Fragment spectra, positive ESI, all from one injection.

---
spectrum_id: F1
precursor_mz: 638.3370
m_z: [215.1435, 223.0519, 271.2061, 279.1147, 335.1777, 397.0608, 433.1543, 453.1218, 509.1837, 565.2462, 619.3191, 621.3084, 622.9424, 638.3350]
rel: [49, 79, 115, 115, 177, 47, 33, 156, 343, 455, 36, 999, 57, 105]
annotation: ["C15H19O+", "C11H12O3P+", "C19H27O+", null, null, "C17H19O7P2+", null, "C21H27O7P2+", "C25H35O7P2+", "C29H43O7P2+", null, "C33H51O7P2+", null, "C33H54NO7P2+ (precursor)"]
Call: Ion formula probably C33H54NO7P2+. (p = 0.59). RT 4.9 min.
Structure candidates for C33H50O7P2 [M+NH4]+, most likely first: CC(C)(C)c1ccc(OP2OCC3(CO2)COP(=O)(Oc2ccc(C(C)(C)C)cc2C(C)(C)C)OC3)c(C(C)(C)C)c1 39%; none of these 61%

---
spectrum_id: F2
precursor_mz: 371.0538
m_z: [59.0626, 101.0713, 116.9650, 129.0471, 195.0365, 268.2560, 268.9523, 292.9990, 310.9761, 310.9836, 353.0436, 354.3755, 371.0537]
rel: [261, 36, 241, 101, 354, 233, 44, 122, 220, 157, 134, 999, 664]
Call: Likely metal adduct ion. This scan alone may not settle the call. (p = 0.73). RT 5.1 min.

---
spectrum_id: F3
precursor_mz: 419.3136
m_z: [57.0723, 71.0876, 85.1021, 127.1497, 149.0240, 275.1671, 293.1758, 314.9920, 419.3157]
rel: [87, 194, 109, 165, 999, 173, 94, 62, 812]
annotation: [null, null, "C6H13+", "C9H19+", "C8H5O3+", "C17H23O3+", "C17H25O4+", null, "C26H43O4+ (precursor)"]
Call: Likely Diisononyl phthalate, CC(C)CCCCCCOC(=O)c1ccccc1C(=O)OCCCCCCC(C)C or a close isomer (C26H42O4, [M+H]+). Class: Benzene and substituted derivatives. (p = 0.76). RT 5.1 min.
Structure candidates for C26H42O4 [M+H]+, most likely first: Diisononyl phthalate, CC(C)CCCCCCOC(=O)c1ccccc1C(=O)OCCCCCCC(C)C 76%; Bis(3,5,5-trimethylhexyl) phthalate, CC(CCOC(=O)c1ccccc1C(=O)OCCC(C)CC(C)(C)C)CC(C)(C)C 8%; none of these 16%

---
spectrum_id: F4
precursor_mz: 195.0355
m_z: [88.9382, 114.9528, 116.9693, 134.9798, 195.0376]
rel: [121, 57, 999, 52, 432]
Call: Likely inorganic or metal-containing ion. (p = 0.80). RT 7.7 min.

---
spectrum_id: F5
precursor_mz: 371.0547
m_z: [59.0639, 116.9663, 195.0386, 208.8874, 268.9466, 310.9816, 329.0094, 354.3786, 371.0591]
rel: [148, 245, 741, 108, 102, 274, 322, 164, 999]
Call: Likely metal adduct ion. This scan alone may not settle the call. (p = 0.70). RT 7.7 min.

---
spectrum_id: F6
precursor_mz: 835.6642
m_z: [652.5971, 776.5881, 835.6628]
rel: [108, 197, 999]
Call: Composition C47H93N2NaO6P+; not identified further. RT 8.0 min.

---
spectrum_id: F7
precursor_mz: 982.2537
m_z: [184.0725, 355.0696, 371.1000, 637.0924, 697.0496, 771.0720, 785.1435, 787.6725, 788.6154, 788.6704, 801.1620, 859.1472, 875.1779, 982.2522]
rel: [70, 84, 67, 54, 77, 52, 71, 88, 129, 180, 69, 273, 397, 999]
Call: Likely siloxane background ion. This scan alone may not settle the call. (p = 0.93). RT 8.1 min.

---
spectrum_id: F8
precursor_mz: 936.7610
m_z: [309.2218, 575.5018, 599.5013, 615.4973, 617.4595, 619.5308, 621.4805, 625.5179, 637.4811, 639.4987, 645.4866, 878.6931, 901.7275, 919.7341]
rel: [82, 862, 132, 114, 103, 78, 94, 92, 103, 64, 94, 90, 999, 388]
annotation: ["C22H29O+", "C37H67O4+", "C39H67O4+", "C39H67O5+", null, "C39H71O5+", null, "C41H69O4+", "C41H65O5+", "C41H67O5+", null, "C55H92NO7+", "C59H97O6+", null]
Call: Ion formula probably C59H102NO7+. RT 9.2 min.

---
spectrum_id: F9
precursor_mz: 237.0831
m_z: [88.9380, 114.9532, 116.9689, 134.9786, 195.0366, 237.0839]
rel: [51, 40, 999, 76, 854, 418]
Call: Likely calcium adduct ion: CaC8H21O3S+. (p = 0.93). RT 11.1 min.

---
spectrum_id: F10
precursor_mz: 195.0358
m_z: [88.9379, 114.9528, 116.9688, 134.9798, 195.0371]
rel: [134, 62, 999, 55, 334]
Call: Likely inorganic or metal-containing ion. (p = 0.80). RT 11.3 min.

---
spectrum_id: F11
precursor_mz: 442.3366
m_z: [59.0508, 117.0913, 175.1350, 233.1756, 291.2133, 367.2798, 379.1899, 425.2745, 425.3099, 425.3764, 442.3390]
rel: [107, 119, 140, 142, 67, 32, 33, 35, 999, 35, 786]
annotation: [null, "C6H13O2+", "C12H17N+•", "C12H25O4+", null, null, null, null, "C21H45O8+", null, "C21H48NO8+ (precursor)"]
Call: Likely PPG (7), CC(O)COC(C)COC(C)COC(C)COC(C)COC(C)COC(C)CO or a close isomer (C21H44O8, [M+NH4]+). Class: Organooxygen compounds. (p = 0.77). RT 11.3 min.
Structure candidates for C21H44O8 [M+NH4]+, most likely first: PPG (7), CC(O)COC(C)COC(C)COC(C)COC(C)COC(C)COC(C)CO 21%; CC(O)COCC(C)OCC(C)OCC(C)OCC(C)OCC(C)OCC(C)O 7%; OCCCOCCCOCCCOCCCOCCCOCCCOCCCO 6%; none of these 66%

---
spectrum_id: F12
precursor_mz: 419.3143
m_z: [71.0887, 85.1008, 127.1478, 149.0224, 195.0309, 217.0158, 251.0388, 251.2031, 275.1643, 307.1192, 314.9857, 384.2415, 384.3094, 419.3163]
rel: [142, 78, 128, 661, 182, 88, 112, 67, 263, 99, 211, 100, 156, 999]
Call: Composition C26H43O4+; not identified further. RT 11.4 min.

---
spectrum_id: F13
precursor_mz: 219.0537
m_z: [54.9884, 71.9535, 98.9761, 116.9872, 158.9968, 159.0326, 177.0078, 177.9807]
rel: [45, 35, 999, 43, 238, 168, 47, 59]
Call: Likely metal adduct ion. (p = 0.60). RT 17.8 min.

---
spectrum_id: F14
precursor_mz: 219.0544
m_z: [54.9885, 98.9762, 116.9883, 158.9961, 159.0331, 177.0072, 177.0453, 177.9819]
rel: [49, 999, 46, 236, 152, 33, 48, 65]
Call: Likely metal adduct ion. (p = 0.60). RT 18.3 min.

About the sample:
Method: positive mode
Run type: pooled QC
Study: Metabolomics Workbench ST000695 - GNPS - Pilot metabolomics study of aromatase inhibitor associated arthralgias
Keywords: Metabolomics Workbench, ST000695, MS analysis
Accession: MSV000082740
